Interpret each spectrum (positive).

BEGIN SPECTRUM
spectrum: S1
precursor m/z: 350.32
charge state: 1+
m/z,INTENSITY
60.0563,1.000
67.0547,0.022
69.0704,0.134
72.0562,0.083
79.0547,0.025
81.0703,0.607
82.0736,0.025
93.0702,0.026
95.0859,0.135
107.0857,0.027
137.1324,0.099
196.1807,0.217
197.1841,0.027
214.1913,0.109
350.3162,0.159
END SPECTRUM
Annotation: Fragments with one fitting formula: 137.1324 C10H17+, 95.0859 C7H11+, 81.0703 C6H9+, 69.0704 C5H9+. Eluted at 4.3 min.

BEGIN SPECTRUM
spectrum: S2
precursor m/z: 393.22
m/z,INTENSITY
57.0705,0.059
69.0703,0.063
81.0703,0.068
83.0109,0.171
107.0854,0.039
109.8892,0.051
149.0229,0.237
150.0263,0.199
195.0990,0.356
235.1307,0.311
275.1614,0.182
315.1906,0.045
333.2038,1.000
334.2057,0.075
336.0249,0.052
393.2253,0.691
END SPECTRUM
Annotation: Fragments with one fitting formula: 81.0703 C6H9+, 69.0703 C5H9+, 57.0705 C4H9+. Eluted at 4.2 min.

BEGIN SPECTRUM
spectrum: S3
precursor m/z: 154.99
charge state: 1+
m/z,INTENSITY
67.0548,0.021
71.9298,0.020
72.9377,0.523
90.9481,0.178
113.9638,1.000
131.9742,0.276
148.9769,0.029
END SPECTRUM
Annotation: Likely inorganic or metal-containing ion. Eluted at 4.1 min.

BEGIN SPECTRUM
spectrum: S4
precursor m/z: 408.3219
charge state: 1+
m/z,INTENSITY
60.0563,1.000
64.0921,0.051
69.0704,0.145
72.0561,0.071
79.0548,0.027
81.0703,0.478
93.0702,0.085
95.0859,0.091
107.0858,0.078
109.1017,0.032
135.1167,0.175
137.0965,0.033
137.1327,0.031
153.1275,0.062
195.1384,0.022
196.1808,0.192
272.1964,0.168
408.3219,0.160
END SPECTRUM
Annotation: Fragments with one fitting formula: 107.0858 C8H11+, 95.0859 C7H11+, 93.0702 C7H9+, 81.0703 C6H9+, 69.0704 C5H9+. Eluted at 4.2 min.

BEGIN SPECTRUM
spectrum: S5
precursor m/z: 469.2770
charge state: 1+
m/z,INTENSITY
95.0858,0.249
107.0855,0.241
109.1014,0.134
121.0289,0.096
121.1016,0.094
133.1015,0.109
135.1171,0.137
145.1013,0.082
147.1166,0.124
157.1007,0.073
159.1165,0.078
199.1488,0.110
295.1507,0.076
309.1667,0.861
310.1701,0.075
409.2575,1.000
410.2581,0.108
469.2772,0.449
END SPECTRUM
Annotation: Fragments with one fitting formula: 159.1165 C12H15+, 157.1007 C12H13+, 147.1166 C11H15+, 145.1013 C11H13+, 109.1014 C8H13+, 107.0855 C8H11+, 95.0858 C7H11+. Eluted at 4.1 min.

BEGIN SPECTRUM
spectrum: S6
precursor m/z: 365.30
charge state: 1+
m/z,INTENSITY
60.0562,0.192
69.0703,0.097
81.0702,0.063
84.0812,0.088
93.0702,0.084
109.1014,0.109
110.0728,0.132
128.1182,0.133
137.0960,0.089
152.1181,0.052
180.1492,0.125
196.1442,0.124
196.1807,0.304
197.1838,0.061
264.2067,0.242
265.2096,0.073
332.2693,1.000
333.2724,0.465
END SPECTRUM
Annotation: Best ion formula, uncertain: C21H38N3O2+. The selected precursor is its M+1 isotope peak. Eluted at 4.1 min.

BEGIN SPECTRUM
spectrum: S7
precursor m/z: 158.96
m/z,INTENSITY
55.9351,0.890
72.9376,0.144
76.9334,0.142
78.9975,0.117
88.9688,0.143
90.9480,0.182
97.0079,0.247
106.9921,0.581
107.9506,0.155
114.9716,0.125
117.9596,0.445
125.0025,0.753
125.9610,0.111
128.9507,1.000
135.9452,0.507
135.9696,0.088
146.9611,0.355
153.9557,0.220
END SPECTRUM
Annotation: Likely inorganic or metal-containing ion. Eluted at 4.3 min.

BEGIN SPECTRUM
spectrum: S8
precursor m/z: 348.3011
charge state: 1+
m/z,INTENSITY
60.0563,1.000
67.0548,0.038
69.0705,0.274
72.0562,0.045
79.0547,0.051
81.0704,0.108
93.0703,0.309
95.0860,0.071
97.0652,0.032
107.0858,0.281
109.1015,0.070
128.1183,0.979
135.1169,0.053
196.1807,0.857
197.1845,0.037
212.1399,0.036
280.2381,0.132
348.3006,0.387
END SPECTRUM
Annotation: Fragments with one fitting formula: 128.1183 C6H14N3+, 109.1015 C8H13+, 107.0858 C8H11+, 95.0860 C7H11+, 93.0703 C7H9+, 81.0704 C6H9+, 79.0547 C6H7+, 69.0705 C5H9+. Eluted at 4.1 min.

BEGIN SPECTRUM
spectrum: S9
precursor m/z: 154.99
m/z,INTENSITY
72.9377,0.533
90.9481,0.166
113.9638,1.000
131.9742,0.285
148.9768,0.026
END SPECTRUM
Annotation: Likely inorganic or metal-containing ion. Eluted at 4.1 min.

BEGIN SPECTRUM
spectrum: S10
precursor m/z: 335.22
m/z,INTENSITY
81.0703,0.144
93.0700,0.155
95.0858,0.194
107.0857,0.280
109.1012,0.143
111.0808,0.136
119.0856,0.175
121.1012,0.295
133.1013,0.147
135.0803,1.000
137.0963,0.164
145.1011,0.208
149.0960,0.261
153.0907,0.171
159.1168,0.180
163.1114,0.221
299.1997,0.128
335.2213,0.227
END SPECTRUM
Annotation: Fragments with one fitting formula: 159.1168 C12H15+, 145.1011 C11H13+, 137.0963 C9H13O+, 119.0856 C9H11+, 111.0808 C7H11O+, 109.1012 C8H13+, 107.0857 C8H11+, 95.0858 C7H11+, 93.0700 C7H9+, 81.0703 C6H9+. Eluted at 4.1 min.

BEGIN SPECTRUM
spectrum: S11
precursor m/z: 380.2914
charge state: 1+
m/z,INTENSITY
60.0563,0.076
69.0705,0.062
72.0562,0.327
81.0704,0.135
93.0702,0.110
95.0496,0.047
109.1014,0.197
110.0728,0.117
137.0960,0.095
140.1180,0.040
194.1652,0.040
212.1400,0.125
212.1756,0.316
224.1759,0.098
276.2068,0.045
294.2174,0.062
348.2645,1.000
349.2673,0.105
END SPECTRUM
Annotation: Fragments with one fitting formula: 109.1014 C8H13+, 93.0702 C7H9+, 81.0704 C6H9+, 69.0705 C5H9+. Eluted at 4.1 min.

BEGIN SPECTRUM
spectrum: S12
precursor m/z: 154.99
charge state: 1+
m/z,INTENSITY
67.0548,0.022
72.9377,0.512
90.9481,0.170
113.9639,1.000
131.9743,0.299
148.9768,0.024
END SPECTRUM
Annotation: Likely inorganic or metal-containing ion. Eluted at 4.3 min.

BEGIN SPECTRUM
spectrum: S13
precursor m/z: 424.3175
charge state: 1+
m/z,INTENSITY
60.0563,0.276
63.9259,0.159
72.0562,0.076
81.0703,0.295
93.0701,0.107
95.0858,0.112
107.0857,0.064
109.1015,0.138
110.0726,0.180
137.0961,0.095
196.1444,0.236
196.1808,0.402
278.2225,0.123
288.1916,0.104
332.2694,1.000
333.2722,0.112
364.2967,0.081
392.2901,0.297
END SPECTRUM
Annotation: Fragments with one fitting formula: 109.1015 C8H13+, 107.0857 C8H11+, 95.0858 C7H11+, 93.0701 C7H9+, 81.0703 C6H9+. Eluted at 4.1 min.

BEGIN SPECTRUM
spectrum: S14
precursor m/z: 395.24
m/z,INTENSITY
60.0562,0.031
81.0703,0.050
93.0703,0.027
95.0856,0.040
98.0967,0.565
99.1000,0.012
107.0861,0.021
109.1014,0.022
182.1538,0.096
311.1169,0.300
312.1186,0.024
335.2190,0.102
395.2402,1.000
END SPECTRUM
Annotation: Fragments with one fitting formula: 98.0967 C6H12N+, 95.0856 C7H11+, 81.0703 C6H9+. Eluted at 4.1 min.

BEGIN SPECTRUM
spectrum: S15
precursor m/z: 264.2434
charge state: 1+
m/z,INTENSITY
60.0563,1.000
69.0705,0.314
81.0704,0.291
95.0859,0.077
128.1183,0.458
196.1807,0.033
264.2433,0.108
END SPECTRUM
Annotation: Fragments with one fitting formula: 128.1183 C6H14N3+, 95.0859 C7H11+, 81.0704 C6H9+, 69.0705 C5H9+. Eluted at 4.2 min.

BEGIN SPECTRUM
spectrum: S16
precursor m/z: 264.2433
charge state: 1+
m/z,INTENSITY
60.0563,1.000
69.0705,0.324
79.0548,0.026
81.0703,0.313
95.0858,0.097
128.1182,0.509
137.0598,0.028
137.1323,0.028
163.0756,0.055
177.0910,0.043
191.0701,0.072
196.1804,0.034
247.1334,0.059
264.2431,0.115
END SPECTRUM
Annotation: Fragments with one fitting formula: 128.1182 C6H14N3+, 95.0858 C7H11+, 81.0703 C6H9+, 69.0705 C5H9+. Eluted at 4.3 min.

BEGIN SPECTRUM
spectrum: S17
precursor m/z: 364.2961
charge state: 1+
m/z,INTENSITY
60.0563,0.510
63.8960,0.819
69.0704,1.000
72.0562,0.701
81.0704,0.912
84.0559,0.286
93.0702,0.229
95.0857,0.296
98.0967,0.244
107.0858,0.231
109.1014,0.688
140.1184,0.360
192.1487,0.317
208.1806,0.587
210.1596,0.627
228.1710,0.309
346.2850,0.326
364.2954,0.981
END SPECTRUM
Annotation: Fragments with one fitting formula: 140.1184 C7H14N3+, 109.1014 C8H13+, 107.0858 C8H11+, 98.0967 C6H12N+, 95.0857 C7H11+, 93.0702 C7H9+, 81.0704 C6H9+, 69.0704 C5H9+. Eluted at 4.1 min.

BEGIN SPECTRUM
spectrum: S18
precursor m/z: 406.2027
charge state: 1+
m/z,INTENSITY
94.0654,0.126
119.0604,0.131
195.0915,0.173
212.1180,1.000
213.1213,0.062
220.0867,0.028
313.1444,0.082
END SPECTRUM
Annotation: Fragments with one fitting formula: 119.0604 C7H7N2+, 94.0654 C6H8N+. Eluted at 4.1 min.

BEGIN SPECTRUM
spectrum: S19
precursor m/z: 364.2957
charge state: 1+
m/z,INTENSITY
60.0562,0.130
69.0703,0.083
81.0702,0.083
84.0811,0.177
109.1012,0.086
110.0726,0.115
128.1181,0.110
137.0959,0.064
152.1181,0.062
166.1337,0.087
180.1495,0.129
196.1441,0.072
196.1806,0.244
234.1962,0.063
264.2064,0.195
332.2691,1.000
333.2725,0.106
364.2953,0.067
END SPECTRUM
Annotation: Fragments with one fitting formula: 166.1337 C9H16N3+, 152.1181 C8H14N3+, 128.1181 C6H14N3+, 109.1012 C8H13+, 84.0811 C5H10N+, 81.0702 C6H9+, 69.0703 C5H9+. Eluted at 4.2 min.

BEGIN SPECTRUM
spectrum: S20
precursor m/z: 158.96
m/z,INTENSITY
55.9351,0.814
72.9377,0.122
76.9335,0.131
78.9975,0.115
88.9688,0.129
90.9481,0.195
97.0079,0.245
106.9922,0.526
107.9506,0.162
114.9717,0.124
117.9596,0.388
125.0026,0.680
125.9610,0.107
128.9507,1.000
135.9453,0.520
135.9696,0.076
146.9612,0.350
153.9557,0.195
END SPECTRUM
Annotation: Likely inorganic or metal-containing ion. Eluted at 4.1 min.

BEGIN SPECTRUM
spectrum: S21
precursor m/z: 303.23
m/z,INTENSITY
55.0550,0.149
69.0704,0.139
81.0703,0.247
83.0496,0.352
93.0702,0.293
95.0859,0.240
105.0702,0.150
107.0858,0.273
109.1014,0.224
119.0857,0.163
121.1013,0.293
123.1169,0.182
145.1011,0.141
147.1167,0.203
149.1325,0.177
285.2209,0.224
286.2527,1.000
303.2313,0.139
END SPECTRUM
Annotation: Fragments with one fitting formula: 149.1325 C11H17+, 147.1167 C11H15+, 145.1011 C11H13+, 119.0857 C9H11+, 109.1014 C8H13+, 107.0858 C8H11+, 95.0859 C7H11+, 93.0702 C7H9+, 83.0496 C5H7O+, 81.0703 C6H9+, 69.0704 C5H9+, 55.0550 C4H7+. Eluted at 4.3 min.

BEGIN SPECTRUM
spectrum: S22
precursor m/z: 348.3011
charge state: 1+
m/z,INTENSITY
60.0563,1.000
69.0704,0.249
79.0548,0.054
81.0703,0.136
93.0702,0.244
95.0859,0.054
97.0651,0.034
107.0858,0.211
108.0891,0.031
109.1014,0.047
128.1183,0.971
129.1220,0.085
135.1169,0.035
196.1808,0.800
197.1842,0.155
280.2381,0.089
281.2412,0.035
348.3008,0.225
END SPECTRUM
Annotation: Fragments with one fitting formula: 128.1183 C6H14N3+, 107.0858 C8H11+, 95.0859 C7H11+, 93.0702 C7H9+, 81.0703 C6H9+, 79.0548 C6H7+, 69.0704 C5H9+. Eluted at 4.1 min.

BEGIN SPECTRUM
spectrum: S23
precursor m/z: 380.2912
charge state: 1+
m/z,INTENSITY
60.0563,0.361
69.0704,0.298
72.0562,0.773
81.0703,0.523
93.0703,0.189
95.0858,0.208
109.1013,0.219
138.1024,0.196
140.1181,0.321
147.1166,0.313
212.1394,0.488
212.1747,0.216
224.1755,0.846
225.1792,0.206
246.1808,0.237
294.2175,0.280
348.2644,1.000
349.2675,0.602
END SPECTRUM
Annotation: Fragments with one fitting formula: 147.1166 C11H15+, 140.1181 C7H14N3+, 138.1024 C7H12N3+, 109.1013 C8H13+, 95.0858 C7H11+, 93.0703 C7H9+, 81.0703 C6H9+, 69.0704 C5H9+. Eluted at 4.1 min.

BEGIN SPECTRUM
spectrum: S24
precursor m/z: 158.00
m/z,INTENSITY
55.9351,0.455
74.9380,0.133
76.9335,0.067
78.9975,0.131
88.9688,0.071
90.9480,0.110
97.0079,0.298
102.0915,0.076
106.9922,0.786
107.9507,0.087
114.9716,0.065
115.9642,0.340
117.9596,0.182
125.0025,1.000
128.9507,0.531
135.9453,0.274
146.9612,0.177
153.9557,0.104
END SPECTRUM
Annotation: Likely inorganic or metal-containing ion. Eluted at 4.1 min.

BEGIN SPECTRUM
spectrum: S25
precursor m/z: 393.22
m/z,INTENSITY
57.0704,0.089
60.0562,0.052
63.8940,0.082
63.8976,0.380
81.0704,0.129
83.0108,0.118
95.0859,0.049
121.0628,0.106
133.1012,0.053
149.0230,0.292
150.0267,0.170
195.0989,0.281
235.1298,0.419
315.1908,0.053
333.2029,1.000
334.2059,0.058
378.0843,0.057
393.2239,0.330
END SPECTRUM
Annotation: Fragments with one fitting formula: 81.0704 C6H9+, 57.0704 C4H9+. Eluted at 4.2 min.

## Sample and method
Organism or sample type: Euphorbiaceae
Mass spectrometer: Q-Exactive Plus
Study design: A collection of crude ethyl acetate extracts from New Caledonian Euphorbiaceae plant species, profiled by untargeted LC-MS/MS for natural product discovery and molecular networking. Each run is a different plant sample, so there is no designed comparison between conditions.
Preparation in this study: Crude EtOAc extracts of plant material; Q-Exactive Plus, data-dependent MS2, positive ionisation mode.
Material: plant crude extract
Method: Q-Exactive Plus, ddMS2, positive mode
Extract: ethyl acetate
Setting: New Caledonia
Study: New Caledonian Euphorbiaceae part1
Accession: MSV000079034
